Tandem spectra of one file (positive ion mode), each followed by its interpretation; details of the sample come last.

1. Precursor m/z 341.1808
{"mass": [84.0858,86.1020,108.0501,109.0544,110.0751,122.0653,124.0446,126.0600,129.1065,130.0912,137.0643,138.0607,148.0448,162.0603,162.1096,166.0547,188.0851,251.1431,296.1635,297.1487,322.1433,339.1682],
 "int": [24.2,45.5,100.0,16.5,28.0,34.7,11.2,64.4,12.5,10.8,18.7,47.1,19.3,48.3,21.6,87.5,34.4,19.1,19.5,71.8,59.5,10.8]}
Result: Formula: undetermined. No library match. Retention 186 s.

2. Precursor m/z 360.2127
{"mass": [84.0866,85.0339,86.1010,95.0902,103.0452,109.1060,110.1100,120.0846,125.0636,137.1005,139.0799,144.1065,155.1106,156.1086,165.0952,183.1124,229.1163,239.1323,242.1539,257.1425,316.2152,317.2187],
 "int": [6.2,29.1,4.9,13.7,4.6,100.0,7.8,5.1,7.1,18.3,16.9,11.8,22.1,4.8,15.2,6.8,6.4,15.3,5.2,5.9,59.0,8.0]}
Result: Tentative composition C16H30N3O6+. This scan alone may not settle the call. Some main peaks are unassigned, so the spectrum may be mixed. Retention 188 s.

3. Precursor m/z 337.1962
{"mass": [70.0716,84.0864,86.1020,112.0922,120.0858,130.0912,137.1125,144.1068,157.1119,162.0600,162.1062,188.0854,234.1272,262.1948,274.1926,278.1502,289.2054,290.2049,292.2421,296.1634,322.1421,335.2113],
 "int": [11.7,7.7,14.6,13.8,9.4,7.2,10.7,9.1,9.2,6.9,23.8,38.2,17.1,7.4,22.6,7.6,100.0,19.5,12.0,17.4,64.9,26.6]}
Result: Reads as calcium adduct ion (CaC14H35NO3S+). Retention 189 s.

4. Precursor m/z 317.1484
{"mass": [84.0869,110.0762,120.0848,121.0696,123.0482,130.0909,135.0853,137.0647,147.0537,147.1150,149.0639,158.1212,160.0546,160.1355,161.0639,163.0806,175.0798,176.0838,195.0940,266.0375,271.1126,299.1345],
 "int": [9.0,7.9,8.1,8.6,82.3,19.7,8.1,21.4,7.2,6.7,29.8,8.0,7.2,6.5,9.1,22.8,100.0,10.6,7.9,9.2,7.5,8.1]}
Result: Tentative composition C15H22N2NaO4+. Another ion of the same compound would help confirm this. Some main peaks are unassigned, so the spectrum may be mixed. Retention 194 s.

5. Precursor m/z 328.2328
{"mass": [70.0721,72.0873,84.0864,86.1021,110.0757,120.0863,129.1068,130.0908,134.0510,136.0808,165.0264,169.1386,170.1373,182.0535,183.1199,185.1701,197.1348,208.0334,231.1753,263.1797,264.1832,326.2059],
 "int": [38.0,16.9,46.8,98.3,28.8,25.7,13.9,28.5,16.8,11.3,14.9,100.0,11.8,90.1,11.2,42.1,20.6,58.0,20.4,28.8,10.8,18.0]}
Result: Formula: undetermined. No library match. Retention 195 s.

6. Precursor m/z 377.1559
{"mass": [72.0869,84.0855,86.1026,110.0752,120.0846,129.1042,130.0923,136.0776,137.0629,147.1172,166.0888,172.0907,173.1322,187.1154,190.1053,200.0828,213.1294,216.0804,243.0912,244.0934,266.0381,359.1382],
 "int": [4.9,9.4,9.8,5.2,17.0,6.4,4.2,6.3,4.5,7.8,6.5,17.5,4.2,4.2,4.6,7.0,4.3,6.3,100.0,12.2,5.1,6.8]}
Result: Fragments with one fitting formula: 136.0776 C8H10NO+, 129.1042 C6H13N2O+. Formula: undetermined. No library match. Retention 196 s.

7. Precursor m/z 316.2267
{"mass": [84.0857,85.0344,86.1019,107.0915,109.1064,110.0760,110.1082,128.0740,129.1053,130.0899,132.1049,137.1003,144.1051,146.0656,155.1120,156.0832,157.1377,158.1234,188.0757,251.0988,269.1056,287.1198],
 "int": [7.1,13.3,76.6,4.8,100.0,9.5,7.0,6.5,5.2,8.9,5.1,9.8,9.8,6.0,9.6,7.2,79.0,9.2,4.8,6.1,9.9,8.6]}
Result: Tentative composition C15H30N3O4+. This scan alone may not settle the call. Some main peaks are unassigned, so the spectrum may be mixed. Retention 204 s.

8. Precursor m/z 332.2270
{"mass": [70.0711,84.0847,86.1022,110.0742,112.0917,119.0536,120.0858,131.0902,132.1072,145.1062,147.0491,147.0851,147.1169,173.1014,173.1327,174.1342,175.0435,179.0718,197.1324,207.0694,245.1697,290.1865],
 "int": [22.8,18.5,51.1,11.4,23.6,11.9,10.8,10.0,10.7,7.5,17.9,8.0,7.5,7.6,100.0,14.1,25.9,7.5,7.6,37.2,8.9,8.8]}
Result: Formula: undetermined. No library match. Retention 210 s.

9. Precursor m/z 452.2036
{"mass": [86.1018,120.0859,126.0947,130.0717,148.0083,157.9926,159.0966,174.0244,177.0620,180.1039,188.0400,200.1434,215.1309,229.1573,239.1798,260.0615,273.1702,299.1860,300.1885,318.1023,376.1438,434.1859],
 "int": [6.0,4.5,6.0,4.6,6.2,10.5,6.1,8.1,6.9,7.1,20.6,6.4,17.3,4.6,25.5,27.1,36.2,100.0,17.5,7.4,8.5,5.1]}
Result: Candidate ion formulas, none certain: C25H30N3O3S+ (86% of fragment height). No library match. Retention 216 s.

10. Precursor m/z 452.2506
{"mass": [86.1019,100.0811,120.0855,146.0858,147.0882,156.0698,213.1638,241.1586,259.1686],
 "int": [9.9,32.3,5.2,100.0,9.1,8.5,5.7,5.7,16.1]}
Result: Tentative composition C20H38NO10+. The call may need more than this one scan. Some main peaks are unassigned, so the spectrum may be mixed. Retention 220 s.

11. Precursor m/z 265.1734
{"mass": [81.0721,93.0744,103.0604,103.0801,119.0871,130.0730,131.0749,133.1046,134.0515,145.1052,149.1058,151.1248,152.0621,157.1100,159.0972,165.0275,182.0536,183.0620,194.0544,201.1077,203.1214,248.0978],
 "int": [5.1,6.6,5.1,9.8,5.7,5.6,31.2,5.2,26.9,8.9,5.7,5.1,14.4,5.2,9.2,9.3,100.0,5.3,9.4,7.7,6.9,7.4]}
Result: Fragments with one fitting formula: 151.1248 C9H15N2+, 119.0871 C9H11+. Formula: undetermined. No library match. Retention 221 s.

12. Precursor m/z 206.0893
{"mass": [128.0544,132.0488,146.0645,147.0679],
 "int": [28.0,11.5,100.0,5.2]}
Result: Candidate ion formulas, none certain: C8H11F3N3+ (51% of fragment height). Top candidate: [M+H]+ of C8H10F3N3. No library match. Retention 232 s.

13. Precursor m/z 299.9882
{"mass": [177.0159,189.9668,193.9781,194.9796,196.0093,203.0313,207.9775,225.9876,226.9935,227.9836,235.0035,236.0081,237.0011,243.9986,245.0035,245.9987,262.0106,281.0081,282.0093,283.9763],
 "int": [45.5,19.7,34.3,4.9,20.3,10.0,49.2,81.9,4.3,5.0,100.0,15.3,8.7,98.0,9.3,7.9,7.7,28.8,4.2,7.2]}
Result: Reads as metal adduct ion. Retention 242 s.

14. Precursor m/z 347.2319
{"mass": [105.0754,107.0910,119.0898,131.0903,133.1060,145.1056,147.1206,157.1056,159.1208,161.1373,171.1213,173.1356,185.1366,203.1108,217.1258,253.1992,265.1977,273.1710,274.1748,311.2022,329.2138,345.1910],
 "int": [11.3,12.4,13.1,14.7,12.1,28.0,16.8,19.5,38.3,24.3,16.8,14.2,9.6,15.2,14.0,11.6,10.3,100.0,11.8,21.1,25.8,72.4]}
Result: Tentative composition C20H31N2O3+. The call may need more than this one scan. Some main peaks are unassigned, so the spectrum may be mixed. Retention 243 s.

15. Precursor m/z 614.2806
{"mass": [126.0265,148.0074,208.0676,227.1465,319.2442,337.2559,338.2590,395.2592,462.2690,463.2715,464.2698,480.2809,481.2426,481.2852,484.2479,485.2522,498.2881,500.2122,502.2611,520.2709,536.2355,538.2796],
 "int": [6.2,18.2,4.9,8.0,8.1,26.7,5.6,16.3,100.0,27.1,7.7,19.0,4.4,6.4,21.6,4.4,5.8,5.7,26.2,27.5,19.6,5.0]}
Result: Tentative composition C33H41N3NaO7+. Another ion of the same compound would help confirm this. Retention 252 s.
Fragment ions: 227.1465 C16H19O+; 337.2559 C24H33O+; 462.2690 C29H36NO4+; 481.2426 C32H33O4+; 500.2122 C30H30NO6+; 536.2355 C27H35N3NaO7+ loss of C6H6

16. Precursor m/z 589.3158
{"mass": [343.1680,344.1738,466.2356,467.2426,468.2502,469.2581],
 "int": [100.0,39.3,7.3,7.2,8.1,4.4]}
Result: Candidate ion formulas, none certain: C29H50O10P+ (100% of fragment height). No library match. Retention 266 s.

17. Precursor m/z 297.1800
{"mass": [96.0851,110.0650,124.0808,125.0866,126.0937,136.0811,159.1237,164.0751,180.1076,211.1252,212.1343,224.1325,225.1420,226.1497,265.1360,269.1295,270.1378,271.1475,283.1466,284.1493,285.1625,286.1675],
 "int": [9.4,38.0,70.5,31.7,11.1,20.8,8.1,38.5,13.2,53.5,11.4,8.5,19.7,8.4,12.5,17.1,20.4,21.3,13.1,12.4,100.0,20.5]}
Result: Fragments with one fitting formula: 159.1237 C6H15N4O+. Formula: undetermined. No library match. Retention 267 s.

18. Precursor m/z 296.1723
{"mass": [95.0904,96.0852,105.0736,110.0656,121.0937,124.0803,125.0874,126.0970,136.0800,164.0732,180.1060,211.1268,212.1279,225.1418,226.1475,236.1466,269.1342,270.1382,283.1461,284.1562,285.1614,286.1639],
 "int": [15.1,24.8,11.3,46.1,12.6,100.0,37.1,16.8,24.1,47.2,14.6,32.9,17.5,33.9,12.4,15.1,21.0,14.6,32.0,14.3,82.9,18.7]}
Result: Formula: undetermined. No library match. Retention 268 s.

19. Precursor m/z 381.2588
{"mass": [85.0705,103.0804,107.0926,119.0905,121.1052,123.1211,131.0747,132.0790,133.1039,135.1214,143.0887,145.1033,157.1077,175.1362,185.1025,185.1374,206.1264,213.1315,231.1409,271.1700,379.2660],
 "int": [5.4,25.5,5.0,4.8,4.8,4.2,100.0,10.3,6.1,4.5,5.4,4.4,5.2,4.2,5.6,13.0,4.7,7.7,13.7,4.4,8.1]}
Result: Candidate ion formulas, none certain: C21H37N2O2S+ (49% of fragment height). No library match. Retention 271 s.

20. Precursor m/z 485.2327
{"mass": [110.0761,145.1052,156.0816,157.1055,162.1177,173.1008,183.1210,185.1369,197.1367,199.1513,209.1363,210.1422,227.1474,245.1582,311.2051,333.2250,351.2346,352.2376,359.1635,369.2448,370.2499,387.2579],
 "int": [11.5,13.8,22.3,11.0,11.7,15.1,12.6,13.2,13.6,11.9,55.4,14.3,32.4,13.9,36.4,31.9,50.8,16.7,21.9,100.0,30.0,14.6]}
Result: Tentative composition C24H38O8P+. Some main peaks are unassigned, so the spectrum may be mixed. Retention 274 s.

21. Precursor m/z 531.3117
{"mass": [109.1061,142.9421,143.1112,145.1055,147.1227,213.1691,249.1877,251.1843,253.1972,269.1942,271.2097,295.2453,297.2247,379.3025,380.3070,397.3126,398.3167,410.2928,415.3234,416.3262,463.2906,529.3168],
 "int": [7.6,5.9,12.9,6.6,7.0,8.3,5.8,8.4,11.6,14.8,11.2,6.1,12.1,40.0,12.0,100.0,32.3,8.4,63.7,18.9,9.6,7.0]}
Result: Tentative composition C27H48O8P+. This scan alone may not settle the call. Retention 288 s.

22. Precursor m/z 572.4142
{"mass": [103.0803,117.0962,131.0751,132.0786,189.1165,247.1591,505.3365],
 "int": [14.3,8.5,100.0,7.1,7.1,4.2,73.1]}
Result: Tentative composition C31H58NO8+. The call may need more than this one scan. Retention 333 s.

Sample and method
Organism: Mus musculus
Instrument: impact
Preparation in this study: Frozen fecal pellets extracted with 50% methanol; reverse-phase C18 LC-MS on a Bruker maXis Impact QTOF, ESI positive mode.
Method: LC-MS C18 positive ESI, maXis Impact
Infection phase: post
Treatment: Trypanosoma cruzi infection (CL+Luc)
Latitude and longitude as deposited: 32.84 N, 117.26 W
Extract: 50% methanol
Material: feces
Health: Chagas disease (infected)
Time: day 14 post-infection
